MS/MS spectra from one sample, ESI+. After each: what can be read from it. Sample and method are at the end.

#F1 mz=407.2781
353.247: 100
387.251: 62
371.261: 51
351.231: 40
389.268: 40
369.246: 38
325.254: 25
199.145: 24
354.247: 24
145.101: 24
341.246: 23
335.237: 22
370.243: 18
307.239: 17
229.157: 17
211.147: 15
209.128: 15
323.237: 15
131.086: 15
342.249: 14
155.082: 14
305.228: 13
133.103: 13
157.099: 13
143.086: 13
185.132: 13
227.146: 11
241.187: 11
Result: Likely 3-alpha-7-beta-12-keto, CC(CCC(=O)O)C1CCC2C3C(O)CC4CC(O)CCC4(C)C3CC(=O)C12C or a close isomer (C24H38O5, [M+H]+). Observed at 170 s.

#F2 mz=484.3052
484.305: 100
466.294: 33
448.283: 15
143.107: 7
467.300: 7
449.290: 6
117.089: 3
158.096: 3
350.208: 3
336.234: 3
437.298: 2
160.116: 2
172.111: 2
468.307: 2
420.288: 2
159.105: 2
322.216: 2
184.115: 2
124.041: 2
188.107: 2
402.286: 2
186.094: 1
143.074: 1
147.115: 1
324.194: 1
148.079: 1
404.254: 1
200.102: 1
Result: Best ion formula, uncertain: C29H42NO5+. (p = 0.81). Observed at 170 s.
Peak formulas, by exact mass: 143.107 C8H15O2+; 158.096 C11H12N+; 172.111 C12H14N+; 188.107 C12H14NO+; 322.216 C22H28NO+; 324.194 C21H26NO2+; 350.208 C20H30O5+•; 420.288 C28H38NO2+; 448.283 C29H38NO3+; 466.294 C29H40NO4+; 484.305 C29H42NO5+ (precursor)

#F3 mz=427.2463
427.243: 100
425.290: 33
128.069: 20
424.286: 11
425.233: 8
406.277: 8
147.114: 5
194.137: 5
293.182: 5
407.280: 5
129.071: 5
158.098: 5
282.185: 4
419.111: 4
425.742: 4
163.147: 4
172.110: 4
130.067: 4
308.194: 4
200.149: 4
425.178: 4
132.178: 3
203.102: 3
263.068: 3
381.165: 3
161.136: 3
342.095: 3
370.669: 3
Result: The ion is C24H36NaO5+. Another ion of the same compound would help confirm this. Observed at 174 s.

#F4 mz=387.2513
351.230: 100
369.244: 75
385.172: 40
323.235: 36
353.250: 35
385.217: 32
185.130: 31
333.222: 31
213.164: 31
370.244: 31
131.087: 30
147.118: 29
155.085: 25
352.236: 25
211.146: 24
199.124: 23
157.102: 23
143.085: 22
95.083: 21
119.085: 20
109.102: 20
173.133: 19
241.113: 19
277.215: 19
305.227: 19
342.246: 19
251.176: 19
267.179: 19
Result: Best ion formula, uncertain: C24H35O4+. Observed at 174 s.

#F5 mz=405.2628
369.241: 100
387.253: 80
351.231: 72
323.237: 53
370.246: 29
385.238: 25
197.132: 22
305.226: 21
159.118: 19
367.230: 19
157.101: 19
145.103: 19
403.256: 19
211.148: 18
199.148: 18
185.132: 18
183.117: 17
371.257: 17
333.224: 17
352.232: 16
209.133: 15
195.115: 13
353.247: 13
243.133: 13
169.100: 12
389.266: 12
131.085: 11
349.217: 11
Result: C24H37O5+; most likely C24H36O5 as [M+H]+. No structure assigned. Likely class: Steroids and steroid derivatives. (p = 0.94). Observed at 174 s.
Peak formulas, by exact mass: 131.085 C10H11+; 157.101 C12H13+; 169.100 C13H13+; 183.117 C14H15+; 185.132 C14H17+; 197.132 C15H17+; 199.148 C15H19+; 211.148 C16H19+; 305.226 C23H29+; 323.237 C23H31O+; 351.231 C24H31O2+; 369.241 C24H33O3+; 387.253 C24H35O4+
Candidates for C24H36O5 [M+H]+, with the chance of each: 7beta-hydroxy-3,12-dioxo-5beta-cholan-24-oate, CC(CCC(=O)O)C1CCC2C3C(O)CC4CC(=O)CCC4(C)C3CC(=O)C12C, p=0.19; 3alpha-Hydroxy-1,7-dioxo-5beta-cholan-24-oic Acid, CC(CCC(=O)O)C1CCC2C3C(=O)CC4CC(O)CC(=O)C4(C)C3CCC12C, p=0.05; 6,7-diketolithocholic acid, CC(CCC(=O)O)C1CCC2C3C(=O)C(=O)C4CC(O)CCC4(C)C3CCC12C, p=0.05; 2beta,3beta-Dihydroxy-6-oxo-5alpha-chol-7-en-24-oic acid, CC(CCC(=O)O)C1CCC2C3=CC(=O)C4CC(O)C(O)CC4(C)C3CCC21C, p=0.03; not listed, p=0.68

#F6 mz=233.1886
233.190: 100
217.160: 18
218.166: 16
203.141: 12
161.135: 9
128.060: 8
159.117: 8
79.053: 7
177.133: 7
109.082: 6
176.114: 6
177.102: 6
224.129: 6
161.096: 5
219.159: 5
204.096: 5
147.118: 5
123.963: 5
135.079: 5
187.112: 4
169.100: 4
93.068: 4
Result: Best ion formula, uncertain: C16H25O+. The call may need more than this one scan. Observed at 175 s.

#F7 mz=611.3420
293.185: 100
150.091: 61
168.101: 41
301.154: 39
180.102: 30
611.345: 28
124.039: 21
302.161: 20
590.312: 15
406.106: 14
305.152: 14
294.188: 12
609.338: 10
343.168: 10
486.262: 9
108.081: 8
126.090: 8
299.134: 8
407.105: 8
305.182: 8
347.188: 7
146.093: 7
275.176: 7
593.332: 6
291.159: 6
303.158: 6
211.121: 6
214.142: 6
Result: C33H47N4O7+; most likely C33H46N4O7 as [M+H]+. No structure assigned. This scan alone may not settle the call. (p = 0.77). Observed at 176 s.
Peak formulas, by exact mass: 108.081 C7H10N+; 124.039 C6H6NO2+; 146.093 C5H12N3O2+; 150.091 C9H12NO+; 168.101 C9H14NO2+; 180.102 C10H14NO2+; 275.176 C16H23N2O2+; 293.185 C16H25N2O3+; 299.134 C12H19N4O5+; 301.154 C17H21N2O3+; 302.161 C17H22N2O3+•; 305.152 C19H19N3O+•; 305.182 C12H25N4O5+; 343.168 C24H23O2+; 486.262 C31H36NO4+; 593.332 C33H45N4O6+; 611.345 C33H47N4O7+ (precursor)

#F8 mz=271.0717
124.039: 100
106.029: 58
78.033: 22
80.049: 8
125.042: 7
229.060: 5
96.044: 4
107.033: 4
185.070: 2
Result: Low-mass fragments fit 124.039 C6H6NO2+, 80.049 C5H6N+, 78.033 C5H4N+. Formula candidates: C14H11N2O4+, score 0.45. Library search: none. Observed at 178 s.

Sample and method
Organism or sample type: Homo sapiens
Instrument: maXis
Sample metadata: material: feces (swab extract); extract: 90% ethanol-water
Title: AMG Veg 500 09222016
